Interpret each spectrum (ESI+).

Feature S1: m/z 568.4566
368.3516:999[C23H46NO2+] 369.3549:189 311.2944:188[C20H39O2+] 568.4556:106[C33H62NO6+ precursor] 394.3676:46[C25H48NO2+] 312.2985:39 370.3592:34
Annotation: Likely formula C33H61NO6 ([M+H]+, ion C33H62NO6+). Confidence 0.84. Retention time: 486 s.
Candidates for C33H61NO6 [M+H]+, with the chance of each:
  CCCCCCCCCCCCCCCCCC(=O)OCCN1C(C)(C)CC(OC(=O)CCC(=O)O)CC1(C)C (in silico): 21%
  other: 79%

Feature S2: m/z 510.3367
295.2042:999[C21H27O+] 239.1414:804 296.2134:271[C21H28O+•] 240.1431:188 191.1430:107[C13H19O+] 268.1480:95 454.9093:88 260.1381:86 291.1453:79 245.0170:69 207.0743:67 354.2298:65 266.1414:62 221.1119:61 508.5131:61 217.1565:60 169.9897:60 359.1970:59
Annotation: Likely formula C35H40O2 ([M+NH4]+, ion C35H44NO2+). This scan alone may not settle the call. Confidence 0.70. Retention time: 488 s.

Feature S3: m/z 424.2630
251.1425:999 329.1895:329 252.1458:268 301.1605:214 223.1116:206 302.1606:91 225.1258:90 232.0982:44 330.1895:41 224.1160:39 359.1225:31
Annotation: Candidate ion formulas, none certain: C22H38N3O3S+ (score 0.18, explains 76%). Retention time: 489 s.

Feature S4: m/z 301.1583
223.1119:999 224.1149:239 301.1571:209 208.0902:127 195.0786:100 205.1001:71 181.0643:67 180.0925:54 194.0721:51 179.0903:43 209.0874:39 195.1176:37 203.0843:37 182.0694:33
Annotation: Candidate ion formulas, none certain: C22H21O+ (score 0.81, explains 45%). Under C22H21O+: fragment formulas: 223.1119 C16H15O+, 205.1001 C16H13+, 181.0643 C13H9O+. Neutral losses: C6H6 to 223.1119. Retention time: 489 s.

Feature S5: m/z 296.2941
214.2163:999[C13H28NO+] 217.1567:241 191.0800:99 187.1470:92 239.1408:83 225.0486:75 237.1381:72 195.0853:63 224.1144:56 167.0795:56 215.2349:56 189.1259:47 267.9943:46 254.1231:36
Annotation: Ion formula probably C19H38NO+. Confidence 0.70. Retention time: 491 s.

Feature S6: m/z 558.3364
239.1436:999[C17H19O+] 343.2053:871[C25H27O+] 344.2077:219 240.1466:175 265.1581:142[C19H21O+] 385.2177:79[C27H29O2+] 187.1093:63 345.2182:49 463.2521:46 259.2409:33
Annotation: Ion formula probably C39H44NO2+. Confidence 0.62. Retention time: 492 s.

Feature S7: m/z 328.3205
310.3105:999[C20H40NO+] 311.2950:568[C20H39O2+] 312.3049:125 313.3027:97 311.2612:65 252.1451:45 280.7440:45 180.1759:43 326.3415:40 207.1253:35 221.1301:32 328.3161:32
Annotation: The ion is C20H42NO2+. This scan alone may not settle the call. Confidence 0.98. Retention time: 493 s.

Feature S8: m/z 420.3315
171.1371:999[C10H19O2+] 404.2924:176 172.1372:80 397.2267:80 405.2952:68 222.1028:44 223.0451:42 223.0059:40 266.1317:40 225.1678:39 207.1111:37 342.1231:37 171.1875:36 272.1815:36 301.1370:35 287.1550:35 254.1862:34 337.2462:33
Annotation: Ion formula probably C22H46NO6+. Confidence 0.58. Retention time: 494 s.

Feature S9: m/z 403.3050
171.1372:999[C10H19O2+] 327.1794:168 401.2065:137 172.1353:110 237.1497:95 397.2115:86 272.0905:81 349.2454:78 401.2648:75 300.2721:71 242.1050:67 245.1211:67
Annotation: Ion formula probably C22H43O6+. Confidence 0.70. Retention time: 494 s.
Candidates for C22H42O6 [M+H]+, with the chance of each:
  Triethylene glycol bis(2-ethylhexanoate), CCCCC(CC)C(=O)OCCOCCOCCOC(=O)C(CC)CCCC: 17%
  2-[2-[2-(2-ethylhexanoyloxy)ethoxy]ethoxy]ethyl octanoate, CCCCCCCC(=O)OCCOCCOCCOC(=O)C(CC)CCCC: 5%
  other: 78%

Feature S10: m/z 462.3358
191.1414:999 239.1437:574[C17H19O+] 295.2060:461[C21H27O+] 247.2042:288[C17H27O+] 311.1979:108 292.0813:107 299.0465:107 240.1453:81 367.2568:59 312.2022:55 313.2073:52 343.0687:49 319.0945:46 192.1465:43 239.1898:39 248.2040:37 251.1390:37 295.0822:36
Annotation: Likely formula C31H40O2 ([M+NH4]+, ion C31H44NO2+). This scan alone may not settle the call. Confidence 0.75. Retention time: 502 s.

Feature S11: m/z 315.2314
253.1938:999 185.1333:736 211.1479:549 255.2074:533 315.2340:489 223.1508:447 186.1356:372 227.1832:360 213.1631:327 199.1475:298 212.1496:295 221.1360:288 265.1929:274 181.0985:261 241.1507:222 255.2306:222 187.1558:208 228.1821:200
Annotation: Likely formula C21H30O2 ([M+H]+, ion C21H31O2+). Much of the strong signal is not assigned to this ion. Retention time: 503 s.

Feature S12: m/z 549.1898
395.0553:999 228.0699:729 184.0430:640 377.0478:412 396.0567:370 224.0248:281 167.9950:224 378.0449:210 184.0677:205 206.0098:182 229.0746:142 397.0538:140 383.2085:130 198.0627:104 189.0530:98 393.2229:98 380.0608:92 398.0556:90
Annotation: Ion formula probably C27H37N2O4S3+. Retention time: 503 s.

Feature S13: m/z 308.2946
228.2322:999[C14H30NO+] 229.2371:137 308.2973:74[C20H38NO+ precursor] 193.1595:54[C13H21O+] 226.2202:52 180.9886:47 252.2212:40
Annotation: Ion formula probably C20H38NO+. This scan alone may not settle the call. Confidence 0.77. Retention time: 505 s.

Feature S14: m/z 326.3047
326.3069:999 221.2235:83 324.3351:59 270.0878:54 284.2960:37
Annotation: The ion is C20H40NO2+. Retention time: 510 s.

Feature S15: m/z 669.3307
613.2682:999[C30H47O9P2+] 369.1813:791[C19H30O5P+] 557.2059:392[C26H39O9P2+] 669.3310:377[C34H55O9P2+ precursor] 614.2714:349 370.1870:154 301.1575:115 313.1204:92[C15H22O5P+] 181.0260:91[C5H10O5P+] 558.2115:83 245.0924:82[C11H18O4P+] 283.1084:50[C14H20O4P+] 615.2715:49 501.1404:40 310.3085:33
Annotation: Ion formula probably C34H55O9P2+. Another ion of the same compound would help confirm this. Confidence 0.69. Retention time: 511 s.

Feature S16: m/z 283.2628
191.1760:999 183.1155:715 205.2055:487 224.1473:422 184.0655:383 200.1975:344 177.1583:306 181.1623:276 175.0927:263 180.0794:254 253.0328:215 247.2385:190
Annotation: The ion is C18H35O2+. This scan alone may not settle the call. Much of the strong signal is not assigned to this ion. Retention time: 515 s.

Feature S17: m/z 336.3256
336.3261:999[C22H42NO+ precursor] 254.2472:419[C16H32NO+] 219.2106:170[C16H27+] 237.2207:162[C16H29O+] 255.2489:135 198.1863:70 236.2360:64[C16H30N+] 212.2375:60[C14H30N+] 213.2396:46 210.1868:40 334.3059:36 220.2202:33 238.2195:33 210.2317:31 182.1538:28[C11H20NO+] 252.2304:27 185.1760:23 168.1395:20
Annotation: The ion is C22H42NO+. This scan alone may not settle the call. Confidence 0.91. Retention time: 519 s.

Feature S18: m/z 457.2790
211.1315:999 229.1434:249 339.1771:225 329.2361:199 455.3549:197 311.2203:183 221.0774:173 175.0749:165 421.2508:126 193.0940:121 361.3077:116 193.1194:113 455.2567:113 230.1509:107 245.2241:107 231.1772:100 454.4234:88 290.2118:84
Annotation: Ion formula probably C24H41O8+. Retention time: 520 s.

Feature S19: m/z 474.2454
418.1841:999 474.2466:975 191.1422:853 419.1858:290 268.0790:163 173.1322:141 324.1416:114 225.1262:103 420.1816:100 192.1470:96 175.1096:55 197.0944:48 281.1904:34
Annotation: Candidate ion formulas, none certain: C24H37NNaO7+ (score 0.10, explains 74%). Neutral losses: C4H8 to 418.1841. Retention time: 525 s.

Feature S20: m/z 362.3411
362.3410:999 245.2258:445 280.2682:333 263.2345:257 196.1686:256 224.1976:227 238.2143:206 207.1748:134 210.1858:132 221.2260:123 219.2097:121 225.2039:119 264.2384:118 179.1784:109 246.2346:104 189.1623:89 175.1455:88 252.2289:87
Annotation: The ion is C24H44NO+. This scan alone may not settle the call. Retention time: 528 s.

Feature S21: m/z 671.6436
310.3114:999[C20H40NO+] 362.3419:799[C24H44NO+] 575.5014:245 363.3425:215 311.3177:208 312.3184:114 573.4758:103 179.1404:98 254.2884:98 550.4952:98 386.3369:96 261.2277:94 212.0888:91 210.1954:85 171.1141:83 389.2514:81 572.3217:77 263.2056:77
Annotation: Ion formula probably C44H83N2O2+. Confidence 0.54. Retention time: 530 s.

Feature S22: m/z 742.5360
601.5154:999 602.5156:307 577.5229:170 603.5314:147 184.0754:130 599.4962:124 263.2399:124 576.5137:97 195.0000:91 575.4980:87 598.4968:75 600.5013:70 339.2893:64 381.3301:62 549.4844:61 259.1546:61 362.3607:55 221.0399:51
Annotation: The ion is C41H77NO8P+. Retention time: 534 s.

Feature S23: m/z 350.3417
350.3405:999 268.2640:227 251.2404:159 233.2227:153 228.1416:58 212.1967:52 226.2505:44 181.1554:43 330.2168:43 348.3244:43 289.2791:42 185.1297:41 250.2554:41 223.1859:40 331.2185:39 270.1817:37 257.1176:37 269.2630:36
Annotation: Ion formula probably C23H44NO+. Retention time: 537 s.

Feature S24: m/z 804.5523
621.4852:999 184.0750:820[C12H10NO+] 745.4835:502 622.4933:440[C37H69NO4P+] 746.4807:311 599.5090:183 747.4927:183[C43H72O8P+] 600.5006:170[C38H66NO4+] 744.4584:165 623.5037:130[C41H67O4+] 601.5292:106[C36H74O4P+] 801.5741:100 802.6932:98 802.4692:89 465.3825:79 385.2350:74[C17H38O7P+] 342.1718:71 454.3248:71
Annotation: Probably PC 38:7, C46H78NO8P, as [M+H]+. Confidence 0.74. Retention time: 539 s.

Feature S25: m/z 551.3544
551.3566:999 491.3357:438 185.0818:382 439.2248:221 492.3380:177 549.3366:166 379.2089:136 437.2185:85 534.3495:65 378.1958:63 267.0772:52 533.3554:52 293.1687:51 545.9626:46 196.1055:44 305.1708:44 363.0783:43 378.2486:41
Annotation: Ion formula probably C29H52NaO8+. Retention time: 539 s.

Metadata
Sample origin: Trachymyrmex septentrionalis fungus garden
Mass spectrometer: maXis
Study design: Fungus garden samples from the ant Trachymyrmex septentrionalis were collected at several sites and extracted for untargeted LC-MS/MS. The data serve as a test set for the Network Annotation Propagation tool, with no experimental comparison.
Material: fungus garden
Extract: dichloromethane/methanol
Method: C18 reversed phase, ESI, maXis Q-TOF
Dataset: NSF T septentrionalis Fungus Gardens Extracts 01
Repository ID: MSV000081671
